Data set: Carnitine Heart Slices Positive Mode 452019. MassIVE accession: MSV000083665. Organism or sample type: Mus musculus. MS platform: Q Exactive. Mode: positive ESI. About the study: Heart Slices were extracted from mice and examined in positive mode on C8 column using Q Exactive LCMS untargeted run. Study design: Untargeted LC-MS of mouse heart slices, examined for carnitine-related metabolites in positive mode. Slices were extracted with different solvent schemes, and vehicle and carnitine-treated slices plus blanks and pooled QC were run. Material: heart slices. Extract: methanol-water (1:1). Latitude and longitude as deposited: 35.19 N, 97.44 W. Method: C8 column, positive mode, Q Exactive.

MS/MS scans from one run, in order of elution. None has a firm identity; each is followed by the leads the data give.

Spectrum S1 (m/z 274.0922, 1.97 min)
[56.9656,9%]  [60.0451,24%] [C2H6NO+]  [67.0549,8%] [C5H7+]  [79.0548,17%] [C6H7+]  [84.9602,32%]  [85.0290,9%] [C4H5O2+]  [86.0970,9%] [C5H12N+]  [95.0496,18%] [C6H7O+]  [97.0653,9%] [C6H9O+]  [121.0286,100%] [C7H5O2+]  [123.0438,13%] [C7H7O2+]  [151.0387,17%] [C8H7O3+]  [167.0341,45%] [C8H7O4+]  [179.0336,14%] [C9H7O4+ (C2H9NO3 lost)]  [197.0445,32%] [C9H9O5+ (C2H7NO2 lost)]  [252.9149,9%]  [256.8998,23%]  [274.0927,48%] [C11H16NO7+ (precursor)]
ID: [M+H-H2O]+ of C11H17NO8; a weak lead is 5-N-Acetyl-2-deoxy-2,3-didehydro-neuraminic acid, CC(=O)NC1C(O)C=C(C(=O)O)OC1C(O)C(O)CO or something close to it.
Possible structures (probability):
  5-N-Acetyl-2-deoxy-2,3-didehydro-neuraminic acid, CC(=O)NC1C(O)C=C(C(=O)O)OC1C(O)C(O)CO as [M+H-H2O]+, p=41%
  N-acetylneuraminate, CC(=O)NC1C(O)CC(O)(C(=O)O)OC1C(O)C(O)CO as [M+H-2H2O]+, p=24%
  CC(=O)NC1C2CC(O)(OC1C(O)C(O)CO)C(=O)O2 as [M+H-H2O]+, p=7%
  something else, p=28%

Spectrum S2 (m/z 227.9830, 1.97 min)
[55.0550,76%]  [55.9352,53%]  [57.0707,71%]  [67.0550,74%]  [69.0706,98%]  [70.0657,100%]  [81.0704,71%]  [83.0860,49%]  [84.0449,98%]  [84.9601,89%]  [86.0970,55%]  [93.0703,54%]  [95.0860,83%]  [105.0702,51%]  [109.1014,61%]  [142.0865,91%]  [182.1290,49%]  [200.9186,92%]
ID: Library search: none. Formula: undetermined.

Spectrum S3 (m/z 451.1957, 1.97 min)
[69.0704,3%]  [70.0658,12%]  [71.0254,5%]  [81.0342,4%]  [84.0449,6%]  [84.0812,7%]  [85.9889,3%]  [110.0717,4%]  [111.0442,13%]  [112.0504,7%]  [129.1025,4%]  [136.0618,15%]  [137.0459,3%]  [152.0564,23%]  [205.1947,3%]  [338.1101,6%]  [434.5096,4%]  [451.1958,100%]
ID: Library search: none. Formula: undetermined. By mass alone: 129.1025 C6H13N2O+, 111.0442 C6H7O2+, 110.0717 C5H8N3+, 84.0812 C5H10N+, 84.0449 C4H6NO+, 81.0342 C5H5O+, 70.0658 C4H8N+, 69.0704 C5H9+.
